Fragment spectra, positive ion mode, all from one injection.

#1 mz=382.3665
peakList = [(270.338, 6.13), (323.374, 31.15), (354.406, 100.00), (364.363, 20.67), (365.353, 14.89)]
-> Composition C24H48NO2+; not identified further. This scan alone may not settle the call. Much of the strong signal is not assigned to this ion. It comes off at 40.0 min.

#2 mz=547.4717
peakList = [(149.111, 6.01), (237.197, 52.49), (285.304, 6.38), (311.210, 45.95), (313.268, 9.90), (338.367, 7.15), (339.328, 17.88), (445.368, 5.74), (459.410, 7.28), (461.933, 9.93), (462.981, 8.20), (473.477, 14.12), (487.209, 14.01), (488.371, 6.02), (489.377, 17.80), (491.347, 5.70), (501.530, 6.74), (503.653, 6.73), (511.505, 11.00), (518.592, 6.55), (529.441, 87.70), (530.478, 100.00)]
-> Composition C35H63O4+; not identified further. This scan alone may not settle the call. Much of the strong signal is not assigned to this ion. It comes off at 43.0 min.

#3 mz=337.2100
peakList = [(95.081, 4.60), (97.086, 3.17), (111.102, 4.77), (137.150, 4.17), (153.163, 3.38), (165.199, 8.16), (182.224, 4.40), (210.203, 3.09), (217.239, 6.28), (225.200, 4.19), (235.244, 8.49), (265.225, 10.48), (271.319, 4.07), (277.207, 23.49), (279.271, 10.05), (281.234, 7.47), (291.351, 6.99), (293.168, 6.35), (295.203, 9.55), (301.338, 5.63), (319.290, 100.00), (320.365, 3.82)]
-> Composition C18H29N2O4+; not identified further. This scan alone may not settle the call. Much of the strong signal is not assigned to this ion. It comes off at 39.7 min.

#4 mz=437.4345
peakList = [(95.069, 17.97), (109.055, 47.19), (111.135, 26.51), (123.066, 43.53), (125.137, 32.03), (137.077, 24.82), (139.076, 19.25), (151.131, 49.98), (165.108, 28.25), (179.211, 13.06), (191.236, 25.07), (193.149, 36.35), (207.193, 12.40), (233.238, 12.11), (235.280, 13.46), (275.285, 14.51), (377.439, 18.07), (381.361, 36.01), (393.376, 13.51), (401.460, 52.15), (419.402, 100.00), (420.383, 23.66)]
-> Composition C29H57O2+; not identified further. This scan alone may not settle the call. Much of the strong signal is not assigned to this ion. It comes off at 42.9 min.

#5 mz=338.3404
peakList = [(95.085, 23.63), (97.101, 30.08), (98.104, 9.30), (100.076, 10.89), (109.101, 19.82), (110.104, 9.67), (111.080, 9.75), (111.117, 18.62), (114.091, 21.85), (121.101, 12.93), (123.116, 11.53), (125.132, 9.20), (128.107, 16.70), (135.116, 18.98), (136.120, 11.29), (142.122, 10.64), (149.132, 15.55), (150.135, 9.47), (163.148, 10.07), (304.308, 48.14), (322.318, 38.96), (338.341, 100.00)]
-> Composition C22H44NO+; not identified further. It comes off at 42.0 min.
Assigned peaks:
m/z 338.341 C22H44NO+ precursor
m/z 163.148 C12H19+ (loss of C10H25NO)
m/z 149.132 C11H17+ (loss of C11H27NO)
m/z 142.122 C8H16NO+ (loss of C14H28)
m/z 135.116 C10H15+
m/z 128.107 C7H14NO+
m/z 125.132 C9H17+
m/z 123.116 C9H15+
m/z 121.101 C9H13+
m/z 114.091 C6H12NO+
m/z 111.117 C8H15+
m/z 111.080 C7H11O+
m/z 109.101 C8H13+
m/z 100.076 C5H10NO+
m/z 97.101 C7H13+
m/z 95.085 C7H11+

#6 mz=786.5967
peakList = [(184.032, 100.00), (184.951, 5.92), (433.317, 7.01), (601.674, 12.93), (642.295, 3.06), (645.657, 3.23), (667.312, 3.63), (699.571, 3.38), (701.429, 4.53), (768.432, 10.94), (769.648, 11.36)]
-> Best ion formula, uncertain: C44H85NO8P+. Class: Glycerophospholipids. It comes off at 41.5 min.

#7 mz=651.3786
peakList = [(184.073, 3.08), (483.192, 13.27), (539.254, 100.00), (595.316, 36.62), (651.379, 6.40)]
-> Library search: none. Tentative formulas, best first: C39H56O6P+, score 0.61; C28H59O16+, score 0.14. If right, neutral C39H55O6P, [M+H]+. Under C39H56O6P+: fragments: 595.316 C35H48O6P+, 539.254 C31H40O6P+, 483.192 C27H32O6P+. Losses from the precursor: C4H8 to 595.316. It comes off at 42.3 min.

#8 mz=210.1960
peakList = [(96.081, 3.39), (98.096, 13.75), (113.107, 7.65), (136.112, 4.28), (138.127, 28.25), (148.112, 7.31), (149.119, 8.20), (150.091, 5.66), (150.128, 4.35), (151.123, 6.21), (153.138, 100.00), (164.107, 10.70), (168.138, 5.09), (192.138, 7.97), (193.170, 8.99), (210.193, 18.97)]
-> Ion C12H24N3+, likely [M+H]+ of C12H23N3; structure open. It comes off at 42.1 min.
Assigned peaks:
m/z 193.170 C12H21N2+ (loss of NH3)
m/z 153.138 C9H17N2+ (loss of C3H7N)
m/z 151.123 C9H15N2+ (loss of C3H9N)
m/z 150.128 C10H16N+ (loss of C2H8N2)
m/z 138.127 C9H16N+ (loss of C3H8N2)
m/z 136.112 C9H14N+ (loss of C3H10N2)
m/z 113.107 C6H13N2+ (loss of C6H11N)
m/z 98.096 C6H12N+ (loss of C6H12N2)

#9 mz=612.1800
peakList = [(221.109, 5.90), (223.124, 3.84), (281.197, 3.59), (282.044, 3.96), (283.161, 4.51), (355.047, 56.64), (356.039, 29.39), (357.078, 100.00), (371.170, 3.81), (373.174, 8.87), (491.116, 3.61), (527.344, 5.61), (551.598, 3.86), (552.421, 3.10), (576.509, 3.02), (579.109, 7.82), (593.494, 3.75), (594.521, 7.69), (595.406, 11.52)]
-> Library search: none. Tentative formulas, best first: C29H30N3O12+, score 0.09. It comes off at 39.7 min.

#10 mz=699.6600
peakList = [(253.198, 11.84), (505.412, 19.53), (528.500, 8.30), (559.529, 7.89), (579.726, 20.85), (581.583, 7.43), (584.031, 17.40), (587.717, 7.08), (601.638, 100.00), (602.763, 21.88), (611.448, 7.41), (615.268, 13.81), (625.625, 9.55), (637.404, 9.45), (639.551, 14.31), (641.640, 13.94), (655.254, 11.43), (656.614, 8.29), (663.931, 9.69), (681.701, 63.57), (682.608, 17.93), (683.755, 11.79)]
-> Likely inorganic or metal-containing ion. It comes off at 40.9 min.

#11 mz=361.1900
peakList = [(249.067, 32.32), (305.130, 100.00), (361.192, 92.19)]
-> Best ion formula, uncertain: C21H30O3P+. Class: Benzene and substituted derivatives. It comes off at 40.0 min.
Assigned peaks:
m/z 361.192 C21H30O3P+ precursor
m/z 305.130 C17H22O3P+ (loss of C4H8)
m/z 249.067 C13H14O3P+ (loss of C8H16)
Structure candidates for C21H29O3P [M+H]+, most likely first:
CC(C)(C)c1ccc(OP(C)(=O)Oc2ccc(C(C)(C)C)cc2)cc1 (10%)
CC(C)(C)c1ccccc1OP(C)(=O)Oc1ccccc1C(C)(C)C (in silico) (3%)
other (87%)

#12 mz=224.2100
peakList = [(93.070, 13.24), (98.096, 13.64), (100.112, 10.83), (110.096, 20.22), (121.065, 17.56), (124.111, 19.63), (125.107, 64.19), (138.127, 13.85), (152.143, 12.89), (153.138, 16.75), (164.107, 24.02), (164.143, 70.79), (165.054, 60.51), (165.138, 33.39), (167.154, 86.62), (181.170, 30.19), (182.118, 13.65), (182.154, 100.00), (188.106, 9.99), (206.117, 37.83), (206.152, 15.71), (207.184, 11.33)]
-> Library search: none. Formula: undetermined. Losses from the precursor: NH3 to 207.184. Small ions: 167.154 C10H19N2+, 165.138 C10H17N2+, 164.143 C11H18N+, 153.138 C9H17N2+, 152.143 C10H18N+, 125.107 C7H13N2+, 124.111 C8H14N+, 100.112 C6H14N+, 98.096 C6H12N+. It comes off at 41.4 min.

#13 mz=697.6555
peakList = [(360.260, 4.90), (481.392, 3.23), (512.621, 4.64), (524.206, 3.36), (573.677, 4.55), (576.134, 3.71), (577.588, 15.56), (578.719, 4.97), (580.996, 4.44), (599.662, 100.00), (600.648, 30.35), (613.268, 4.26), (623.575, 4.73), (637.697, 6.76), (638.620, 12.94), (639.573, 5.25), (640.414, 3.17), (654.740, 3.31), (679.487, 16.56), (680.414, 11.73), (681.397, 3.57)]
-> Composition C44H86N2NaO2+; not identified further. This ion alone may not settle the call. It comes off at 40.7 min.

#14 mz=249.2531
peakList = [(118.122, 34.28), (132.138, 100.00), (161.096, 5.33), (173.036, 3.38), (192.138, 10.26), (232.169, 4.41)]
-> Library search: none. Formula: undetermined. Small ions: 132.138 C7H18NO+, 118.122 C6H16NO+. It comes off at 41.6 min.

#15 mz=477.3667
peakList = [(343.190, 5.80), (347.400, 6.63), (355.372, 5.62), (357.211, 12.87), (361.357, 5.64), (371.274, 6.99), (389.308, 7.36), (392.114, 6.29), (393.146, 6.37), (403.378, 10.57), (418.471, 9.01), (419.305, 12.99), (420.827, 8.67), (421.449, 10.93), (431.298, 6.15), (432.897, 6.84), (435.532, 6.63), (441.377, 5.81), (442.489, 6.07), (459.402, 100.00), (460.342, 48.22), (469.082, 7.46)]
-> Best ion formula, uncertain: C28H49N2O4+. It comes off at 41.9 min.

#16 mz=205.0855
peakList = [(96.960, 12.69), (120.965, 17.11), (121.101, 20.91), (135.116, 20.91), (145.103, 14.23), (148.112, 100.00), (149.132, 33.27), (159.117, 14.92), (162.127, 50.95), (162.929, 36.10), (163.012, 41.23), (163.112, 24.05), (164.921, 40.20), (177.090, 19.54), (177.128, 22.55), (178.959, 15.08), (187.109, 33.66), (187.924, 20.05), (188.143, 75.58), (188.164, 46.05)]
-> Best ion formula, uncertain: C12H13O3+. This spectrum alone may not be enough to confirm it. It comes off at 43.0 min.

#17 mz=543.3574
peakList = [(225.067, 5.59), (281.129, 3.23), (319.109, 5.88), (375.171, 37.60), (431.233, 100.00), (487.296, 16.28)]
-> Ion C33H52O4P+, likely [M+H]+ of C33H51O4P; structure open. It comes off at 41.1 min.
Assigned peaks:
m/z 487.296 C29H44O4P+ (loss of C4H8)
m/z 431.233 C25H36O4P+ (loss of C8H16)
m/z 375.171 C21H28O4P+ (loss of C12H24)
m/z 319.109 C17H20O4P+
m/z 225.067 C11H14O3P+

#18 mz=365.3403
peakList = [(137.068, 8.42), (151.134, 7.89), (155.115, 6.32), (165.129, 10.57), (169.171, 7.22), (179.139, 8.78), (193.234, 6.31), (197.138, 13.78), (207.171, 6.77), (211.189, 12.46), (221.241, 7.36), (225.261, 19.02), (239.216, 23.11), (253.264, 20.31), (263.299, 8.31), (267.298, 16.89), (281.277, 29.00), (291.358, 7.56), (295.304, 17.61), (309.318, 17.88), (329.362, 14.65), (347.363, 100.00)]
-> Composition C24H45O2+; not identified further. This scan alone may not settle the call. Much of the strong signal is not assigned to this ion. It comes off at 40.5 min.

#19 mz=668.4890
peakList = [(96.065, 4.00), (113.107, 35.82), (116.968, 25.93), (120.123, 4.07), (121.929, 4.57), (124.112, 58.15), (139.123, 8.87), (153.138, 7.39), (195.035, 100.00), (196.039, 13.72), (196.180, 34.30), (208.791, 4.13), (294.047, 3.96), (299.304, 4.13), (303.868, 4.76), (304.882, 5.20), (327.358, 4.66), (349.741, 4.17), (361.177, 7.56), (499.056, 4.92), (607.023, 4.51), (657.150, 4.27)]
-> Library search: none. Formula: undetermined. Small ions: 153.138 C9H17N2+, 139.123 C8H15N2+, 124.112 C8H14N+, 113.107 C6H13N2+. It comes off at 40.3 min.

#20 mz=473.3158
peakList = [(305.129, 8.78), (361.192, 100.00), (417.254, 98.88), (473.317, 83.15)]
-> Ion C29H46O3P+, likely [M+H]+ of C29H45O3P; structure open. Class: Benzene and substituted derivatives. It comes off at 41.0 min.
Assigned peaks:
m/z 473.317 C29H46O3P+ precursor
m/z 417.254 C25H38O3P+ (loss of C4H8)
m/z 361.192 C21H30O3P+ (loss of C8H16)
m/z 305.129 C17H22O3P+ (loss of C12H24)
Structure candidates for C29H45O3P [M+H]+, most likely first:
CC(C)(C)c1ccc(OP(C)(=O)Oc2ccc(C(C)(C)C)cc2C(C)(C)C)c(C(C)(C)C)c1 (30%)
bis(2,4-ditert-butylphenyl) methyl phosphite, COP(Oc1ccc(C(C)(C)C)cc1C(C)(C)C)Oc1ccc(C(C)(C)C)cc1C(C)(C)C (11%)
Cc1cc(C(C)(C)C)c(OP(O)Oc2ccc(C(C)(C)C)cc2C(C)(C)C)c(C(C)(C)C)c1 (4%)
Cc1cc(C(C)(C)C)cc(C(C)(C)C)c1OP(O)Oc1ccc(C(C)(C)C)cc1C(C)(C)C (3%)
other (52%)

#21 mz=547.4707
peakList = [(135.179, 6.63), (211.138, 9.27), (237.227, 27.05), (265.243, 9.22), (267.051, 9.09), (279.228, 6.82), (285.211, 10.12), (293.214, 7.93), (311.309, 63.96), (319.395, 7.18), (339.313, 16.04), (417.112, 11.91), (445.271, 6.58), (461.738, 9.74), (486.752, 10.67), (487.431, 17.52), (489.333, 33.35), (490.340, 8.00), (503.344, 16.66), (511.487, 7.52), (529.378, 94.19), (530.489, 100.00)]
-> Composition C35H63O4+; not identified further. This scan alone may not settle the call. Much of the strong signal is not assigned to this ion. It comes off at 41.7 min.

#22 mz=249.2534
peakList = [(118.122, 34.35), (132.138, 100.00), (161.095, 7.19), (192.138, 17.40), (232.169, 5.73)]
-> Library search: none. Formula: undetermined. Small ions: 132.138 C7H18NO+, 118.122 C6H16NO+. It comes off at 42.9 min.

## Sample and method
Species: Homo sapiens
Mass spectrometer: LTQ Orbitrap Velos
Preparation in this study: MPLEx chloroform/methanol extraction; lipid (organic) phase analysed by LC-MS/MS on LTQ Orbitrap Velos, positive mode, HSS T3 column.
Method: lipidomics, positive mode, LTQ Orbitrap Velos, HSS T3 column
Extract: MPLEx chloroform/methanol, organic phase
Time: 0 h
Material: primary human airway epithelial cells
Treatment: icMERS-CoV infection
Title: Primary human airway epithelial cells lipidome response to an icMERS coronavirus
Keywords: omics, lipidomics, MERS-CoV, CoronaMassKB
